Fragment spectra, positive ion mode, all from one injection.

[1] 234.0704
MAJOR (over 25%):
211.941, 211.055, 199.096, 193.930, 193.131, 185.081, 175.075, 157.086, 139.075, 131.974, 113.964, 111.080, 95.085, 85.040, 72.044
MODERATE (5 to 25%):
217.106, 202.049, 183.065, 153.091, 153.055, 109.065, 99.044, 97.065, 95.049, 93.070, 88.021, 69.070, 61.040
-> Low-mass fragments fit 95.049 C6H7O+, 93.070 C7H9+, 85.040 C3H5N2O+, 72.044 C3H6NO+. Elutes at 102 s.

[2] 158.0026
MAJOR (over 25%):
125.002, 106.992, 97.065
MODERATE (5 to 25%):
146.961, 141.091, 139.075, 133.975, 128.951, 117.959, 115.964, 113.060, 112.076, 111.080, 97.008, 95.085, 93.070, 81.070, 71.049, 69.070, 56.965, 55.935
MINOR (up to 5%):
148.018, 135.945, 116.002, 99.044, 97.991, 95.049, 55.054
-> No confident match or formula. Elutes at 102 s.

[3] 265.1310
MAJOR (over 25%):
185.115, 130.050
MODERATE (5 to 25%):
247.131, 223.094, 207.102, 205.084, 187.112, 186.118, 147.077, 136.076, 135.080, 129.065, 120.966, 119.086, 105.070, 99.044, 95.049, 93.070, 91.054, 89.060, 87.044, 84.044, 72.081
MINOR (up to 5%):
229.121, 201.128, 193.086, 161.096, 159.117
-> Low-mass fragments fit 147.077 C5H11N2O3+, 136.076 C8H10NO+, 135.080 C9H11O+, 130.050 C5H8NO3+, 129.065 C5H9N2O2+, 119.086 C9H11+, 105.070 C8H9+, 99.044 C5H7O2+, 95.049 C6H7O+, 93.070 C7H9+, 91.054 C7H7+, 89.060 C4H9O2+, 87.044 C4H7O2+, 84.044 C4H6NO+, 72.081 C4H10N+. Elutes at 103 s.

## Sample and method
Source given for the study: built environment
Instrument: Q Exactive
Preparation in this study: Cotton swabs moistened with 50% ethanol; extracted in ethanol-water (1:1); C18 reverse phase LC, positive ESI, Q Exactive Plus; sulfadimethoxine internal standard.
Method: C18 positive ESI Q Exactive Plus
Setting: office building
Surface location: floor_addIfOfficeOrLab
Extract: 50% ethanol
Material: cloth surface swab
Study: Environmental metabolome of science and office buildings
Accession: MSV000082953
